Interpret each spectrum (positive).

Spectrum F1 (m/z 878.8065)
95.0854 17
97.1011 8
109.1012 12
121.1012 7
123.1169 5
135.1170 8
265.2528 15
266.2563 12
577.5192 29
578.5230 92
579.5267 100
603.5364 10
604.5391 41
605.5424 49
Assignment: Low-mass fragments fit 135.1170 C10H15+, 123.1169 C9H15+, 121.1012 C9H13+, 109.1012 C8H13+, 97.1011 C7H13+, 95.0854 C7H11+. No formula scored well. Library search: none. RT 4268 s.

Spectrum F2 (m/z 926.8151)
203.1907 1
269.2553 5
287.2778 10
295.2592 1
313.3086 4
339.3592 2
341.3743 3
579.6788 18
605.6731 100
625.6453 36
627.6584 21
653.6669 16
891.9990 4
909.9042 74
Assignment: Composition C59H108NO6+; not identified further. This scan alone may not settle the call. RT 4273 s.

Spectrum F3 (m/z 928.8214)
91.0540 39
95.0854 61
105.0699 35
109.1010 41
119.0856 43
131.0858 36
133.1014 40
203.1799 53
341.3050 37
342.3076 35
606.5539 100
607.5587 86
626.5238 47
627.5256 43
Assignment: Composition C59H108NO6+; not identified further. Likely class: Glycerolipids. The selected precursor is its M+2 isotope peak. (p = 0.95). RT 4273 s.

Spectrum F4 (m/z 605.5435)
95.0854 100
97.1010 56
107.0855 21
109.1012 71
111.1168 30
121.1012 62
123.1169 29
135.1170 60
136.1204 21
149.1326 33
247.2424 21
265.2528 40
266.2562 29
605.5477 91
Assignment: Low-mass fragments fit 149.1326 C11H17+, 135.1170 C10H15+, 123.1169 C9H15+, 121.1012 C9H13+, 111.1168 C8H15+, 109.1012 C8H13+, 107.0855 C8H11+, 97.1010 C7H13+, 95.0854 C7H11+. No formula scored well. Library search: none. RT 4277 s.

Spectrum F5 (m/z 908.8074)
95.0853 34 C7H11+
97.1010 18 C7H13+
109.1011 25 C8H13+
121.1012 27 C9H13+
123.1169 12 C9H15+
135.1170 24 C10H15+
149.1327 13 C11H17+
184.0734 26 C9H12O4+•
247.2427 10 C18H31+
265.2529 32 C18H33O+
603.5352 100 C39H71O4+
604.5391 51
625.5167 56 C41H69O4+
626.5211 27
Assignment: Tentative composition C59H106NO5+. Another ion of the same compound would help confirm this. (p = 0.76). RT 4280 s.

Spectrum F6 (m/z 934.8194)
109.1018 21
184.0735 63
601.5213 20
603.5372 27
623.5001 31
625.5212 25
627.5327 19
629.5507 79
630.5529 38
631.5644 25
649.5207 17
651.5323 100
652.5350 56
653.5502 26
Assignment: Low-mass fragments fit 109.1018 C8H13+. No formula scored well. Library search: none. RT 4285 s.

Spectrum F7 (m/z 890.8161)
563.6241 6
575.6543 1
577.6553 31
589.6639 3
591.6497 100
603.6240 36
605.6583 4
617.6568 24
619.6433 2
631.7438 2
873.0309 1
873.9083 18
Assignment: Tentative composition C56H108NO6+. This scan alone may not settle the call. RT 4289 s.

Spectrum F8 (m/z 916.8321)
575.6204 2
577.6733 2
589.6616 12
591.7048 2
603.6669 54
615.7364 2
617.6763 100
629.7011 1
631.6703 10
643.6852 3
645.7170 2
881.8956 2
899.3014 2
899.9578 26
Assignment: Tentative composition C58H110NO6+. RT 4298 s.

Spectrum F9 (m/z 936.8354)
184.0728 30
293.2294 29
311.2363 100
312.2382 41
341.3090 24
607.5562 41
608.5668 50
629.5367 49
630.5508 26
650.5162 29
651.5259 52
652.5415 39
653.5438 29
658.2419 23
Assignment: Tentative composition C61H110NO5+. RT 4300 s.

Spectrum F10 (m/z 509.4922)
95.0853 26 C7H11+
97.1010 15 C7H13+
99.1167 9 C7H15+
109.1010 20 C8H13+
111.1169 9 C8H15+
113.1322 6 C8H17+
123.1169 17 C9H15+
137.1322 9 C10H17+
193.1959 7 C14H25+
211.2059 34 C14H27O+
229.2164 14 C14H29O2+
269.2478 17 C17H33O2+
450.9785 8
509.4936 100 C33H65O3+ precursor
Assignment: Tentative composition C33H65O3+. This scan alone may not settle the call. (p = 0.78). RT 4303 s.

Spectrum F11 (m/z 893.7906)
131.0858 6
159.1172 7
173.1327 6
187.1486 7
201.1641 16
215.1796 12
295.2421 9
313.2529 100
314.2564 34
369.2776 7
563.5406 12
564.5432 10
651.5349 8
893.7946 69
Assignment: Low-mass fragments fit 173.1327 C13H17+, 159.1172 C12H15+, 131.0858 C10H11+. No formula scored well. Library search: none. RT 4303 s.

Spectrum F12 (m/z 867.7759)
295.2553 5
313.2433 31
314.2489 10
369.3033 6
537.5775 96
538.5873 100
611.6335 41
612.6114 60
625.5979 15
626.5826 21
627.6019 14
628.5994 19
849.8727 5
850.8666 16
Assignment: Tentative composition C57H103O5+. This scan alone may not settle the call. RT 4305 s.

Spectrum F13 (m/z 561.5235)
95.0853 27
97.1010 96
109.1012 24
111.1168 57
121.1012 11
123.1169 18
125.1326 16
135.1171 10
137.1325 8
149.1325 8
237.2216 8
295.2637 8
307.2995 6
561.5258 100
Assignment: Tentative formulas, best first: C37H69O3+ (97% of fragment height). Under C37H69O3+: peaks explained: 307.2995 C21H39O+, 295.2637 C19H35O2+, 237.2216 C16H29O+, 149.1325 C11H17+, 137.1325 C10H17+, 135.1171 C10H15+, 125.1326 C9H17+, 123.1169 C9H15+, 121.1012 C9H13+, 111.1168 C8H15+, 109.1012 C8H13+, 97.1010 C7H13+, 95.0853 C7H11+. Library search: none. RT 4305 s.

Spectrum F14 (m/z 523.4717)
95.0854 100 C7H11+
97.1011 19 C7H13+
109.1011 67 C8H13+
111.1169 12 C8H15+
118.8448 3
123.1168 34 C9H15+
137.1325 15 C10H17+
151.1483 4 C11H19+
211.2065 15 C14H27O+
239.2358 8
327.6845 3
385.2899 5
465.2153 3
523.4722 32 C33H63O4+ precursor
Assignment: Tentative composition C33H63O4+. RT 4309 s.

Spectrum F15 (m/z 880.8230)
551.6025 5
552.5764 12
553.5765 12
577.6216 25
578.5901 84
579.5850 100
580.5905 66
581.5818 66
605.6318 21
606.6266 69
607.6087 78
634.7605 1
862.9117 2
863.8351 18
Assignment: Tentative composition C55H108NO6+. The selected precursor is its M+2 isotope peak. RT 4311 s.

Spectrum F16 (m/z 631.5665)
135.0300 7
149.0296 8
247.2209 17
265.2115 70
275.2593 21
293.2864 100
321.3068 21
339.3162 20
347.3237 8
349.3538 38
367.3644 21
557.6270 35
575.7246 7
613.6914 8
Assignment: Tentative composition C41H75O4+. RT 4320 s.

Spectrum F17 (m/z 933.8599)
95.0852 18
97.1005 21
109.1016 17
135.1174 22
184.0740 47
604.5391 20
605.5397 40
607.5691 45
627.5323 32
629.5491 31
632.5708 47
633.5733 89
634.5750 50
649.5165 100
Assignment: Low-mass fragments fit 135.1174 C10H15+, 109.1016 C8H13+, 95.0852 C7H11+. No formula scored well. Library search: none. RT 4320 s.

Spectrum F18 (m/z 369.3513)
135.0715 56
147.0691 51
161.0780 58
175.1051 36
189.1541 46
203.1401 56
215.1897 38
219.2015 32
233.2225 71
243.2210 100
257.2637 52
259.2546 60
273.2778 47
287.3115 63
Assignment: Composition C27H45+; not identified further. This scan alone may not settle the call. Some main peaks are unassigned, so the spectrum may be mixed. RT 4328 s.

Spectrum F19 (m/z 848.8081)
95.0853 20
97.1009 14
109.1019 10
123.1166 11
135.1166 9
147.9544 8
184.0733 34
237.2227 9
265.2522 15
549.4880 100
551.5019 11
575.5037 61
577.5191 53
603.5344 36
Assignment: Low-mass fragments fit 135.1166 C10H15+, 123.1166 C9H15+, 109.1019 C8H13+, 97.1009 C7H13+, 95.0853 C7H11+. No formula scored well. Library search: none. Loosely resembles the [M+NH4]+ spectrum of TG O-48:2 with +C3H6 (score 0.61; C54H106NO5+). RT 4330 s.

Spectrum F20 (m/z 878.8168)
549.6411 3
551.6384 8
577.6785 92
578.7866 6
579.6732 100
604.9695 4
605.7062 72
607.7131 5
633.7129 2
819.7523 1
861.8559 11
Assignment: Tentative composition C55H108NO6+. RT 4334 s.

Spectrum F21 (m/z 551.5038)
95.0853 56 C7H11+
97.1010 20 C7H13+
109.1011 42 C8H13+
111.1168 5 C8H15+
123.1168 24 C9H15+
125.1322 3 C9H17+
137.1326 11 C10H17+
151.1483 4 C11H19+
165.1640 3 C12H21+
221.2272 6 C16H29+
239.2372 26 C16H31O+
439.2031 6
495.2671 7
551.5035 100 C35H67O4+ precursor
Assignment: Composition C35H67O4+; not identified further. Likely class: Glycerolipids. (p = 1.00). RT 4334 s.

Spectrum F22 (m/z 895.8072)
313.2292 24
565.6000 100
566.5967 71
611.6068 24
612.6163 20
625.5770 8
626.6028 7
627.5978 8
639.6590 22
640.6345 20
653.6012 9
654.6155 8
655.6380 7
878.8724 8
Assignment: Composition C59H107O5+; not identified further. This scan alone may not settle the call. RT 4341 s.

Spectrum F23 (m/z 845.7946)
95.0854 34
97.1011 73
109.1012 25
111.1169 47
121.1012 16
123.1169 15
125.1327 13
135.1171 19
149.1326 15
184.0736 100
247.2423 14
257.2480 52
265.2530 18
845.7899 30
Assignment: Low-mass fragments fit 149.1326 C11H17+, 135.1171 C10H15+, 125.1327 C9H17+, 123.1169 C9H15+, 121.1012 C9H13+, 111.1169 C8H15+, 109.1012 C8H13+, 97.1011 C7H13+, 95.0854 C7H11+. No formula scored well. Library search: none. RT 4341 s.

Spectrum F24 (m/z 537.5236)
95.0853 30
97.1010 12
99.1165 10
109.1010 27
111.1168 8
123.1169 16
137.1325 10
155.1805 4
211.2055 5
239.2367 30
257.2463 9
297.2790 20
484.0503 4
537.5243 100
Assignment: Tentative formulas, best first: C35H69O3+ (66% of fragment height). The first would be C35H68O3 as [M+H]+. Under C35H69O3+: main product ions: 297.2790 C19H37O2+, 239.2367 C16H31O+, 211.2055 C14H27O+, 155.1805 C11H23+, 137.1325 C10H17+, 123.1169 C9H15+, 111.1168 C8H15+, 109.1010 C8H13+, 99.1165 C7H15+, 97.1010 C7H13+, 95.0853 C7H11+. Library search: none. RT 4343 s.

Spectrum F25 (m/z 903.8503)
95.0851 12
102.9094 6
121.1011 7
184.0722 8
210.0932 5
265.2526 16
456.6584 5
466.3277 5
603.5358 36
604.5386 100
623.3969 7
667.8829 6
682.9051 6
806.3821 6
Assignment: Tentative composition C57H111N2O5+. Another ion of the same compound would help confirm this. RT 4344 s.

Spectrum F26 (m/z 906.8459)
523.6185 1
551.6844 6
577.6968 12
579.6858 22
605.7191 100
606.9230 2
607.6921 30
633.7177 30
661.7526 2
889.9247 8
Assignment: Tentative composition C57H112NO6+. RT 4348 s.

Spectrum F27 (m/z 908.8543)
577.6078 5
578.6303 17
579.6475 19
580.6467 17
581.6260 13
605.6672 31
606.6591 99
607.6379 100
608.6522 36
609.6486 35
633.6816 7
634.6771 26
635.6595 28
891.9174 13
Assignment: Tentative composition C57H112NO6+. The selected precursor is its M+2 isotope peak. RT 4352 s.

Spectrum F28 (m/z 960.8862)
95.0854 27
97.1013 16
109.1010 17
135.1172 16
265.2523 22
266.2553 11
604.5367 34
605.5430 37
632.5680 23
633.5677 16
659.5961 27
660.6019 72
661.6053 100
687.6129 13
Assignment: Composition C61H116NO6+; not identified further. The selected precursor is its M+2 isotope peak. RT 4353 s.

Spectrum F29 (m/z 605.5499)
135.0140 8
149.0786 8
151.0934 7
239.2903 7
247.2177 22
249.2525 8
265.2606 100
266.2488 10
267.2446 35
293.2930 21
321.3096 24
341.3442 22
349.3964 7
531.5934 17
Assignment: Composition C39H73O4+; not identified further. This scan alone may not settle the call. RT 4354 s.

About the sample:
Sample origin: Homo sapiens
Instrument: LTQ Orbitrap Velos
Preparation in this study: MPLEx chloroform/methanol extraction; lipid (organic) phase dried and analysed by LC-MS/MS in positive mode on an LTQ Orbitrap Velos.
Sample: treatment: MERS-CoV delta16 mutant infection; time: 18 hours; material: Calu-3 2B4 cells; method: lipidomics, positive mode
Data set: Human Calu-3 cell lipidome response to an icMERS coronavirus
